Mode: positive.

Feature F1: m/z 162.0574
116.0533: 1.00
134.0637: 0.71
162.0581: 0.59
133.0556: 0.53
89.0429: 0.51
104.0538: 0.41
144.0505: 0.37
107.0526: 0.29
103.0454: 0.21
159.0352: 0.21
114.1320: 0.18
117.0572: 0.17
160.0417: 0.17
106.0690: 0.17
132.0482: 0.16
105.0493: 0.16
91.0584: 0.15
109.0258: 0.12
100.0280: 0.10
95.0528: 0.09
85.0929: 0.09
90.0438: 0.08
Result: C6H12NO2S+; most likely C6H11NO2S as [M+H]+. No structure assigned. Retention 37 s.
Assigned peaks: 89.0429 C4H9S+ | 91.0584 C4H11S+ | 104.0538 C4H10NS+ | 106.0690 C4H12NS+ | 107.0526 C4H11OS+ | 116.0533 C5H10NS+ | 132.0482 C5H10NOS+ | 134.0637 C5H12NOS+ | 162.0581 C6H12NO2S+ (precursor)

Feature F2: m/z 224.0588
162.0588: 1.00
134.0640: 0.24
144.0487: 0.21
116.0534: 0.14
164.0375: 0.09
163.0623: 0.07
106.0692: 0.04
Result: Ion formula probably C7H14NO5S+. Another ion of the same compound would help confirm this. Retention 39 s.
Assigned peaks: 106.0692 C4H12NS+ | 116.0534 C5H10NS+ | 134.0640 C5H12NOS+ | 144.0487 C6H10NOS+ | 162.0588 C6H12NO2S+ | 164.0375 C5H10NO3S+

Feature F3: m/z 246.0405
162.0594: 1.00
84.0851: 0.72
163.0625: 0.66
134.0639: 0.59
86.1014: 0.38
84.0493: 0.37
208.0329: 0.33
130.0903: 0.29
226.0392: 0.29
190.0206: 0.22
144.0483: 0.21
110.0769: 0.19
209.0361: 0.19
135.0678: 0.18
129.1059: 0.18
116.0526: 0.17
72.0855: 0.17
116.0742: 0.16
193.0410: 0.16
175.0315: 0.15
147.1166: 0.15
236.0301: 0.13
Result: Ion formula probably C10H9NNaO5+. Another ion of the same compound would help confirm this. Some main peaks are unassigned, so the spectrum may be mixed. Retention 40 s.

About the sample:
Species: Mus musculus
MS platform: impact
Preparation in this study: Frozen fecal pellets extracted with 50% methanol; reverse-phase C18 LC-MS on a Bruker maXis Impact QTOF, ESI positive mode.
Latitude and longitude as deposited: 32.84 N, 117.26 W
Infection phase: post
Treatment: uninfected control
Time: day 28 post-infection
Health: healthy
Extract: 50% methanol
Method: LC-MS C18 positive ESI, maXis Impact
Material: feces
